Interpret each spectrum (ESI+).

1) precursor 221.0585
56.9655 (1) 69.0704 (1) 79.0296 (1) 81.0702 (2) 84.9601 (1) 90.9770 (18) 93.0702 (1) 95.0855 (2) 105.0700 (1) 107.0607 (6)[C6H7N2+] 108.0685 (23)[C6H8N2+•] 109.1011 (1) 119.0856 (1) 158.0706 (1) 159.0795 (2) 161.0962 (2) 169.0634 (2) 170.0720 (2) 185.0821 (29)[C10H9N4+ (loss of HCl)] 186.0899 (48)[C10H10N4+•] 221.0586 (100)[precursor]
Interpretation: Likely formula C10H9ClN4 ([M+H]+, ion C10H10ClN4+). (p = 0.85). It comes off at 1.1 min.
Candidates for C10H9ClN4 [M+H]+, with the chance of each: 4-N-(6-chloropyridazin-3-yl)benzene-1,4-diamine, Nc1ccc(Nc2ccc(Cl)nn2)cc1: 7%; Nc1ccc(Nc2nccc(Cl)n2)cc1 (in silico): 6%; 4-N-(5-chloropyrimidin-2-yl)benzene-1,4-diamine, Nc1ccc(Nc2ncc(Cl)cn2)cc1: 6%; something else: 81%

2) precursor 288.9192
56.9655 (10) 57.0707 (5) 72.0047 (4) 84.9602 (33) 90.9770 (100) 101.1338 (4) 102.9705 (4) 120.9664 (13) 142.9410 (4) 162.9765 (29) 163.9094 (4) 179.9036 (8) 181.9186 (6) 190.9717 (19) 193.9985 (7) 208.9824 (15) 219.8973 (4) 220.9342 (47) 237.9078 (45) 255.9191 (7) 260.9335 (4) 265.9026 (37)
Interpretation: Likely inorganic or metal-containing ion. (p = 0.80). It comes off at 1.7 min.

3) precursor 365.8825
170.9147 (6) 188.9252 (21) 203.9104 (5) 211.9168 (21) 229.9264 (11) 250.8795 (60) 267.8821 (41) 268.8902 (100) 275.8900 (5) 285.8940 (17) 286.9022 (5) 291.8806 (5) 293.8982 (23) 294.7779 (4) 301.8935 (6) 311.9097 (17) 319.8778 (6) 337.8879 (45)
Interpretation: Likely inorganic or metal-containing ion. (p = 0.80). It comes off at 0.7 min.

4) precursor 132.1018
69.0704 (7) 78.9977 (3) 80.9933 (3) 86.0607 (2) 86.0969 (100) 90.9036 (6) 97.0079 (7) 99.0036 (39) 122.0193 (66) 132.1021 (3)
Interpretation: Likely formula C6H13NO2 ([M+H]+, ion C6H14NO2+). Some main peaks are unassigned, so the spectrum may be mixed. It comes off at 1.7 min.

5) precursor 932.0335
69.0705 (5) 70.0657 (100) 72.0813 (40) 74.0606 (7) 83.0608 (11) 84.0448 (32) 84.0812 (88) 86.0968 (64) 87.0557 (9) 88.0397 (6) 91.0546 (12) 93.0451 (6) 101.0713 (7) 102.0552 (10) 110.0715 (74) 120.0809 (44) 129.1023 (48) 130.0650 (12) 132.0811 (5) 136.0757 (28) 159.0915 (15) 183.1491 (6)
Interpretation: Fragments with one fitting formula: 159.0915 C10H11N2+, 132.0811 C9H10N+, 130.0650 C9H8N+, 120.0809 C8H10N+, 110.0715 C5H8N3+, 102.0552 C4H8NO2+, 101.0713 C4H9N2O+, 93.0451 C5H5N2+, 91.0546 C7H7+, 88.0397 C3H6NO2+, 87.0557 C3H7N2O+, 86.0968 C5H12N+, 84.0812 C5H10N+, 84.0448 C4H6NO+, 83.0608 C4H7N2+, 74.0606 C3H8NO+, 72.0813 C4H10N+, 70.0657 C4H8N+, 69.0705 C5H9+. Often a marker: 120.0809 (phenylalanine immonium), 110.0715 (histidine immonium), 86.0968 (leucine or isoleucine immonium); isomers are possible. It comes off at 2.4 min.

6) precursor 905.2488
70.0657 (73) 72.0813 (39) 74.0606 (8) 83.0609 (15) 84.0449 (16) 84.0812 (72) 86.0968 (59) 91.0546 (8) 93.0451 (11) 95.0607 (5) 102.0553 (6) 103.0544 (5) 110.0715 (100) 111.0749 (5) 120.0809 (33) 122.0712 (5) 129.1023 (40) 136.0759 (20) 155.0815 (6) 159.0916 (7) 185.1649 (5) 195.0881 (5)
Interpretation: Fragments with one fitting formula: 159.0916 C10H11N2+, 120.0809 C8H10N+, 110.0715 C5H8N3+, 102.0553 C4H8NO2+, 93.0451 C5H5N2+, 91.0546 C7H7+, 86.0968 C5H12N+, 84.0812 C5H10N+, 84.0449 C4H6NO+, 83.0609 C4H7N2+, 74.0606 C3H8NO+, 72.0813 C4H10N+, 70.0657 C4H8N+. Often a marker: 120.0809 (phenylalanine immonium), 110.0715 (histidine immonium), 86.0968 (leucine or isoleucine immonium); isomers are possible. It comes off at 2.4 min.

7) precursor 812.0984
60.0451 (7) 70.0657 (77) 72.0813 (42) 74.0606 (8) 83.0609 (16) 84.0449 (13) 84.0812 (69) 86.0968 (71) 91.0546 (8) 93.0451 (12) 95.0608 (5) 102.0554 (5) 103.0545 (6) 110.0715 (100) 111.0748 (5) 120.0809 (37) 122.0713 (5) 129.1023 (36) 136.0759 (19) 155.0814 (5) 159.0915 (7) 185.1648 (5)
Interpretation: Fragments with one fitting formula: 159.0915 C10H11N2+, 122.0713 C6H8N3+, 120.0809 C8H10N+, 110.0715 C5H8N3+, 103.0545 C8H7+, 93.0451 C5H5N2+, 91.0546 C7H7+, 86.0968 C5H12N+, 84.0812 C5H10N+, 84.0449 C4H6NO+, 83.0609 C4H7N2+, 74.0606 C3H8NO+, 72.0813 C4H10N+, 70.0657 C4H8N+, 60.0451 C2H6NO+. Often a marker: 120.0809 (phenylalanine immonium), 110.0715 (histidine immonium), 86.0968 (leucine or isoleucine immonium); isomers are possible. It comes off at 2.4 min.

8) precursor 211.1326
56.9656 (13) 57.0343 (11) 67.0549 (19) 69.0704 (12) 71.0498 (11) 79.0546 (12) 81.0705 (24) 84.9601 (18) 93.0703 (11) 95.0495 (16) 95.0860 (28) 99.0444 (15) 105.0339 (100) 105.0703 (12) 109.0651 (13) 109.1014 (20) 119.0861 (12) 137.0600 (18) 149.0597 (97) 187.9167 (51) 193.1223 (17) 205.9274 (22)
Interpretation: Precursor loses H2O to 193.1223. Fragments with one fitting formula: 119.0861 C9H11+, 109.1014 C8H13+, 109.0651 C7H9O+, 105.0703 C8H9+, 99.0444 C5H7O2+, 95.0860 C7H11+, 95.0495 C6H7O+, 93.0703 C7H9+, 81.0705 C6H9+, 79.0546 C6H7+, 71.0498 C4H7O+, 69.0704 C5H9+, 67.0549 C5H7+, 57.0343 C3H5O+. It comes off at 0.8 min.

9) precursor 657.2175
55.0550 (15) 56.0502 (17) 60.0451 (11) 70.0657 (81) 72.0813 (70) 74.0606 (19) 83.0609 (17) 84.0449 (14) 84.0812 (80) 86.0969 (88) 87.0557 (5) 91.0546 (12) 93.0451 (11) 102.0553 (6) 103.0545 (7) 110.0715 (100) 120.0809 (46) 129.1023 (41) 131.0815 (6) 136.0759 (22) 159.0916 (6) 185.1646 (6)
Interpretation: Fragments with one fitting formula: 159.0916 C10H11N2+, 131.0815 C5H11N2O2+, 120.0809 C8H10N+, 110.0715 C5H8N3+, 103.0545 C8H7+, 102.0553 C4H8NO2+, 93.0451 C5H5N2+, 91.0546 C7H7+, 87.0557 C3H7N2O+, 86.0969 C5H12N+, 84.0812 C5H10N+, 84.0449 C4H6NO+, 83.0609 C4H7N2+, 74.0606 C3H8NO+, 72.0813 C4H10N+, 70.0657 C4H8N+, 60.0451 C2H6NO+, 56.0502 C3H6N+, 55.0550 C4H7+. Often a marker: 120.0809 (phenylalanine immonium), 110.0715 (histidine immonium), 86.0969 (leucine or isoleucine immonium); isomers are possible. It comes off at 2.4 min.

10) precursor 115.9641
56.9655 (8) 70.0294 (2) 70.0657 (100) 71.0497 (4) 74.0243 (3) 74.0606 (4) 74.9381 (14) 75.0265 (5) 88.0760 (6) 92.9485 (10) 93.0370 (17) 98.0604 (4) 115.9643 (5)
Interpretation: No annotation. It comes off at 1.7 min.

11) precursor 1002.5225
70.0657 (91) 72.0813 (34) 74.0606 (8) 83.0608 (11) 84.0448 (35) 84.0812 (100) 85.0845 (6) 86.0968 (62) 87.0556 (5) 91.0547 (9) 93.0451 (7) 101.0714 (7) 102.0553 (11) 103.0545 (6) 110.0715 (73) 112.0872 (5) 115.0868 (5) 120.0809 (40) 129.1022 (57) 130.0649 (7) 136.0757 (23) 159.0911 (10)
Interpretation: Fragments with one fitting formula: 130.0649 C9H8N+, 120.0809 C8H10N+, 112.0872 C5H10N3+, 110.0715 C5H8N3+, 103.0545 C8H7+, 102.0553 C4H8NO2+, 101.0714 C4H9N2O+, 93.0451 C5H5N2+, 91.0547 C7H7+, 87.0556 C3H7N2O+, 86.0968 C5H12N+, 84.0812 C5H10N+, 84.0448 C4H6NO+, 83.0608 C4H7N2+, 74.0606 C3H8NO+, 72.0813 C4H10N+, 70.0657 C4H8N+. Often a marker: 120.0809 (phenylalanine immonium), 110.0715 (histidine immonium), 86.0968 (leucine or isoleucine immonium); isomers are possible. It comes off at 2.4 min.

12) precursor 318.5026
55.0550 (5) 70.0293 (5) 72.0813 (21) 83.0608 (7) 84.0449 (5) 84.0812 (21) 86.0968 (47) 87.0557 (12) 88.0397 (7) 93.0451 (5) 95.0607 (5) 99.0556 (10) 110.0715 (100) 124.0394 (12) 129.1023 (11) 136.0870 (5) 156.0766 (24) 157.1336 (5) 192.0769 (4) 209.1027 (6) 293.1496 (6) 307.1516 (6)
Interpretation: Fragments with one fitting formula: 110.0715 C5H8N3+, 99.0556 C4H7N2O+, 88.0397 C3H6NO2+, 87.0557 C3H7N2O+, 86.0968 C5H12N+, 84.0812 C5H10N+, 84.0449 C4H6NO+, 83.0608 C4H7N2+, 72.0813 C4H10N+, 70.0293 C3H4NO+. Often a marker: 110.0715 (histidine immonium), 86.0968 (leucine or isoleucine immonium), 84.0812 (lysine or pipecolate immonium); isomers are possible. It comes off at 2.0 min.

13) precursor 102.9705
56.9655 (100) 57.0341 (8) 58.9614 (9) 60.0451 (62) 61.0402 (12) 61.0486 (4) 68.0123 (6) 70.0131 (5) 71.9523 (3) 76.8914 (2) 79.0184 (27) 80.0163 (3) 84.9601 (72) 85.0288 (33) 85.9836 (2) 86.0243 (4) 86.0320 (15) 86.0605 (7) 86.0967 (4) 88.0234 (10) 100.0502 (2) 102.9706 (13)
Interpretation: Precursor loses H2O to 84.9601, CH2O2 to 56.9655. It comes off at 0.8 min.

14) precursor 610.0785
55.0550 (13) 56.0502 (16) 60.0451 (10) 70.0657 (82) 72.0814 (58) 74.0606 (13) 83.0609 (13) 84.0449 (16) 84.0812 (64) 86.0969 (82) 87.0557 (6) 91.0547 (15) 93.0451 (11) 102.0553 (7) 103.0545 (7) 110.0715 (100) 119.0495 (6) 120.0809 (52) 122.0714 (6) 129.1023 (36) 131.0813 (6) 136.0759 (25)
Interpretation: Fragments with one fitting formula: 131.0813 C5H11N2O2+, 122.0714 C6H8N3+, 120.0809 C8H10N+, 110.0715 C5H8N3+, 103.0545 C8H7+, 102.0553 C4H8NO2+, 93.0451 C5H5N2+, 91.0547 C7H7+, 87.0557 C3H7N2O+, 86.0969 C5H12N+, 84.0812 C5H10N+, 84.0449 C4H6NO+, 83.0609 C4H7N2+, 74.0606 C3H8NO+, 72.0814 C4H10N+, 70.0657 C4H8N+, 60.0451 C2H6NO+, 56.0502 C3H6N+, 55.0550 C4H7+. Often a marker: 120.0809 (phenylalanine immonium), 110.0715 (histidine immonium), 91.0547 (benzyl or tropylium); isomers are possible. It comes off at 2.4 min.

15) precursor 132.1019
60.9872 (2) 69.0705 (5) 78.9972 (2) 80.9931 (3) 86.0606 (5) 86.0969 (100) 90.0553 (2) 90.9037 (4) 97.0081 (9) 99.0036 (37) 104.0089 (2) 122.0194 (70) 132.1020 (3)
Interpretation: Likely formula C6H13NO2 ([M+H]+, ion C6H14NO2+). Some main peaks are unassigned, so the spectrum may be mixed. It comes off at 1.3 min.

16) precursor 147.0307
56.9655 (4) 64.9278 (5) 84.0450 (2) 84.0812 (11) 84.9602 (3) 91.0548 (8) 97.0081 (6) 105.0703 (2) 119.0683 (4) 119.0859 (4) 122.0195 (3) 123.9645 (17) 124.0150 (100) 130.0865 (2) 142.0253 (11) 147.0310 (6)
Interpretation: Not annotated. It comes off at 1.4 min.

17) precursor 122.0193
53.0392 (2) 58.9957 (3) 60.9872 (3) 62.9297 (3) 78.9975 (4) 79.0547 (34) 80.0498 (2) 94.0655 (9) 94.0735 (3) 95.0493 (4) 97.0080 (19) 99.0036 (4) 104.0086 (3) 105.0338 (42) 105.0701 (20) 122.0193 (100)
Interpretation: No confident match or formula. It comes off at 0.8 min.

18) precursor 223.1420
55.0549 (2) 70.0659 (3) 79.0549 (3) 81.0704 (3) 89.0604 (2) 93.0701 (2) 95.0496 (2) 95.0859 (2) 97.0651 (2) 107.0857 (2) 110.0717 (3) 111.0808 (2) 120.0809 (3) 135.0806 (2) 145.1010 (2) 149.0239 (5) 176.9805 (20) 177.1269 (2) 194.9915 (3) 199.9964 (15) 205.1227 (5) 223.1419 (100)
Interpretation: Fragments with one fitting formula: 145.1010 C11H13+, 111.0808 C7H11O+, 97.0651 C6H9O+, 95.0859 C7H11+, 89.0604 C4H9O2+, 81.0704 C6H9+, 70.0659 C4H8N+, 55.0549 C4H7+. It comes off at 2.3 min.

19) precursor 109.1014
53.0393 (9)[C4H5+ (loss of C4H8)] 55.0549 (5)[C4H7+ (loss of C4H6)] 56.9656 (4) 65.0392 (5)[C5H5+ (loss of C3H8)] 67.0549 (100)[C5H7+ (loss of C3H6)] 69.0704 (3) 74.9983 (4) 78.0906 (3) 79.0547 (20)[C6H7+ (loss of C2H6)] 81.0340 (28) 81.0451 (4) 81.0704 (55)[C6H9+ (loss of C2H4)] 82.0654 (4) 84.0039 (3) 85.9246 (3) 86.0068 (53) 94.0416 (3) 95.0119 (4) 109.1015 (68)[precursor]
Interpretation: Ion formula probably C8H13+. (p = 0.63). It comes off at 0.8 min.

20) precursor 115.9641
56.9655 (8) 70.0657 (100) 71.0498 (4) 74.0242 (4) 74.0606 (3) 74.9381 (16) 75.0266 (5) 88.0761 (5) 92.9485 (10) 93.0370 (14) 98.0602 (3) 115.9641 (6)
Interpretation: Unknown. It comes off at 1.4 min.

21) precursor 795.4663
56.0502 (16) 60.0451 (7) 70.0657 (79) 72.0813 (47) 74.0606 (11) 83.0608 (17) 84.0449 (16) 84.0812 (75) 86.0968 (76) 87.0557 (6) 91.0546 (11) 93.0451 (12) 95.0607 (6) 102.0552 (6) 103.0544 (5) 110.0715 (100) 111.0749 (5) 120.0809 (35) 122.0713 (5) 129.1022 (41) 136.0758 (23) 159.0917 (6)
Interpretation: Fragments with one fitting formula: 159.0917 C10H11N2+, 120.0809 C8H10N+, 110.0715 C5H8N3+, 103.0544 C8H7+, 102.0552 C4H8NO2+, 95.0607 C5H7N2+, 93.0451 C5H5N2+, 91.0546 C7H7+, 87.0557 C3H7N2O+, 86.0968 C5H12N+, 84.0812 C5H10N+, 84.0449 C4H6NO+, 83.0608 C4H7N2+, 74.0606 C3H8NO+, 72.0813 C4H10N+, 70.0657 C4H8N+, 60.0451 C2H6NO+, 56.0502 C3H6N+. Often a marker: 120.0809 (phenylalanine immonium), 110.0715 (histidine immonium), 86.0968 (leucine or isoleucine immonium); isomers are possible. It comes off at 2.4 min.

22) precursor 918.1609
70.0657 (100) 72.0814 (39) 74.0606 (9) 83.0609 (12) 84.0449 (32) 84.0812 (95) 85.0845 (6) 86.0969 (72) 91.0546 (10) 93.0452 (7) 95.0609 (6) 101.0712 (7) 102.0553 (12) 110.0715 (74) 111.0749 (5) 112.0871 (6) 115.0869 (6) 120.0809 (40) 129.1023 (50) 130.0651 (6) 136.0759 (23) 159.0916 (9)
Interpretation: Fragments with one fitting formula: 159.0916 C10H11N2+, 130.0651 C9H8N+, 120.0809 C8H10N+, 115.0869 C5H11N2O+, 112.0871 C5H10N3+, 110.0715 C5H8N3+, 102.0553 C4H8NO2+, 101.0712 C4H9N2O+, 95.0609 C5H7N2+, 93.0452 C5H5N2+, 91.0546 C7H7+, 86.0969 C5H12N+, 84.0812 C5H10N+, 84.0449 C4H6NO+, 83.0609 C4H7N2+, 74.0606 C3H8NO+, 72.0814 C4H10N+, 70.0657 C4H8N+. Often a marker: 120.0809 (phenylalanine immonium), 110.0715 (histidine immonium), 86.0969 (leucine or isoleucine immonium); isomers are possible. It comes off at 2.4 min.

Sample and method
Mass spectrometer: Q Exactive Plus
Run type: blank
Method: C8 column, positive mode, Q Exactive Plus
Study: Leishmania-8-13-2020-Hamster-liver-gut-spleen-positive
